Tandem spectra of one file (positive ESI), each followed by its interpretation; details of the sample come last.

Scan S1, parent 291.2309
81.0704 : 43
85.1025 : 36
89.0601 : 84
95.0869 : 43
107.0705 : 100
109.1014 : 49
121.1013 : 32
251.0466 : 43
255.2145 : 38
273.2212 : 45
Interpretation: Precursor loses H2O to 273.2212. Low-mass fragments fit 121.1013 C9H13+, 109.1014 C8H13+, 89.0601 C4H9O2+, 81.0704 C6H9+. Commonly read as 89.0601 (polyethylene glycol unit), though other structures fit. RT = 5.6 min

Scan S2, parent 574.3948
85.1017 : 39 "C6H13+"
89.0602 : 100 "C4H9O2+"
121.0664 : 61
133.0859 : 86 "C6H13O3+"
165.0909 : 40 "C10H13O2+"
177.1122 : 30 "C8H17O4+"
247.2052 : 46
291.2317 : 51 "C19H31O2+"
403.2322 : 39 "C20H35O8+"
574.3949 : 52 "C30H56NO9+ precursor"
Interpretation: Tentatively CCCCCCCCCc1ccc(OCCOCCOCCOCCOCCOCCOCCC(=O)O)cc1 or a related isomer (C30H52O9, [M+NH4]+). RT = 5.6 min.
Possible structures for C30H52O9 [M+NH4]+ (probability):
CCCCCCCCCc1ccc(OCCOCCOCCOCCOCCOCCOCCC(=O)O)cc1, p=0.29
CCCCCCCCCc1ccc(OCCOCCOCCOCCOCCOCCOCCOC=O)cc1 (in silico), p=0.04
other, p=0.67

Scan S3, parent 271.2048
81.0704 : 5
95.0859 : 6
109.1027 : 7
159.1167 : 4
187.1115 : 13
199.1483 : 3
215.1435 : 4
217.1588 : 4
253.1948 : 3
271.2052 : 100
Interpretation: Best ion formula, uncertain: C19H27O+. RT = 5.6 min

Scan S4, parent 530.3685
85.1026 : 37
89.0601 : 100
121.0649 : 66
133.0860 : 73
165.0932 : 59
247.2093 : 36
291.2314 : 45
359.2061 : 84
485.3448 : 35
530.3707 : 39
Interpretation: Candidate ion formulas, none certain: C28H52NO8+ (score 0.45, explains 62%). Low-mass fragments fit 121.0649 C8H9O+, 89.0601 C4H9O2+. Commonly read as 89.0601 (polyethylene glycol unit), though other structures fit. RT = 5.6 min

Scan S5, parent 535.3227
85.0773 : 1
155.0341 : 1 "C7H7O4+"
299.0658 : 2
343.2260 : 2 "C20H32NaO3+"
535.3235 : 100 "C28H48NaO8+ precursor"
Interpretation: Best ion formula, uncertain: C28H48NaO8+. RT = 5.6 min

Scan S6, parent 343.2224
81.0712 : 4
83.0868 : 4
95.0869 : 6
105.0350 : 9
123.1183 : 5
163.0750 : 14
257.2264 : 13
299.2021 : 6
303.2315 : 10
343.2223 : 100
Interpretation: Unknown. RT = 5.6 min

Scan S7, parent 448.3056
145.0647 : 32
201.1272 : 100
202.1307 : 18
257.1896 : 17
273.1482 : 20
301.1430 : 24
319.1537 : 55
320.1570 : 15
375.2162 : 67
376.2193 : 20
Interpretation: Candidate ion formulas, none certain: C26H42NO5+ (score 0.73, explains 58%). If C26H42NO5+: fragments: 375.2162 C22H31O5+, 319.1537 C18H23O5+, 273.1482 C17H21O3+, 257.1896 C18H25O+, 201.1272 C14H17O+, 145.0647 C10H9O+. RT = 5.6 min

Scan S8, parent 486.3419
85.1017 : 20 "C6H13+"
89.0602 : 52
121.0649 : 50 "C8H9O+"
133.0859 : 44
165.0909 : 37 "C10H13O2+"
209.1172 : 18 "C12H17O3+"
291.2318 : 22 "C19H31O2+"
315.1799 : 100 "C16H27O6+"
316.1831 : 17
441.3215 : 18 "C25H45O6+ loss of CH3NO"
Interpretation: C26H48NO7+; most likely C26H44O7 as [M+NH4]+. No structure assigned. RT = 5.6 min.
Possible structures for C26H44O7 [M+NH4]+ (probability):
CCCCCCCCCc1ccc(OCCOCCOCCOCCOCCC(=O)O)cc1, p=0.13
other, p=0.87

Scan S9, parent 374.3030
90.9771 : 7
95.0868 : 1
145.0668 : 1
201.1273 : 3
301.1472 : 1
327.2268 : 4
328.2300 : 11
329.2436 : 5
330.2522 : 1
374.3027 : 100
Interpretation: Composition C22H41NNaO2+; not identified further. This ion alone may not settle the call. RT = 5.6 min

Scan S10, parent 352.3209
81.0704 : 71 "C6H9+"
83.0860 : 24 "C6H11+"
95.0859 : 80 "C7H11+"
97.1016 : 20 "C7H13+"
109.1014 : 53 "C8H13+"
121.1013 : 15 "C9H13+"
123.1169 : 35 "C9H15+"
335.2939 : 100
336.2975 : 29
352.3203 : 25 "C22H42NO2+ precursor"
Interpretation: Composition C22H42NO2+; not identified further. RT = 5.6 min

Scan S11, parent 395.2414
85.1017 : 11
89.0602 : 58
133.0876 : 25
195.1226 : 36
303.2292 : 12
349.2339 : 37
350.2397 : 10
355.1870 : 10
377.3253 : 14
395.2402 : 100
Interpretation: Best ion formula, uncertain: C20H36NaO6+. A better scan would help confirm this. RT = 5.7 min

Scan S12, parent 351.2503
81.0704 : 18 "C6H9+"
83.0861 : 6 "C6H11+"
89.0602 : 19
95.0859 : 19 "C7H11+"
109.1014 : 13 "C8H13+"
123.1170 : 7 "C9H15+"
151.0965 : 17 "C6H15O4+"
305.2444 : 24
335.2939 : 24
351.2500 : 100 "C19H36NaO4+ precursor"
Interpretation: C19H36NaO4+; most likely C19H36O4 as [M+Na]+. No structure assigned. RT = 5.7 min

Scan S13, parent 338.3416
81.0704 : 38 "C6H9+"
83.0860 : 54 "C6H11+"
95.0860 : 38 "C7H11+"
97.1016 : 56 "C7H13+"
109.1015 : 29 "C8H13+"
111.1183 : 29
135.1185 : 27
303.3097 : 26
321.3204 : 31
338.3414 : 100 "C22H44NO+ precursor"
Interpretation: C22H44NO+; most likely C22H43NO as [M+H]+. No structure assigned. Likely class: Fatty Acyls. RT = 5.7 min

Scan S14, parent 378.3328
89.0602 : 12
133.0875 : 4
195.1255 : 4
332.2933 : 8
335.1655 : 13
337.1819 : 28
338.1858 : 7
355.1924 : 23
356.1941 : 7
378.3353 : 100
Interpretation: Precursor loses C2H6O to 332.2933. Low-mass fragments fit 89.0602 C4H9O2+. Commonly read as 89.0602 (polyethylene glycol unit), though other structures fit. RT = 5.7 min

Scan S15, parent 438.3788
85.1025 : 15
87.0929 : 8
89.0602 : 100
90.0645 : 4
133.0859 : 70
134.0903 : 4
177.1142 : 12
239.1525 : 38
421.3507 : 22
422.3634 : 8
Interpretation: Best ion formula, uncertain: C23H52NO6+. This ion alone may not settle the call. RT = 5.7 min

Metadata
Source given for the study: drinking fountain
Acquired on: Q Exactive
Preparation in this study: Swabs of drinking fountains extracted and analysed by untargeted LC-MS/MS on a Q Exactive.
Material: drinking fountain swab
Setting: public drinking fountain
Title: Wide MS Course Human Habitat Group 5
MassIVE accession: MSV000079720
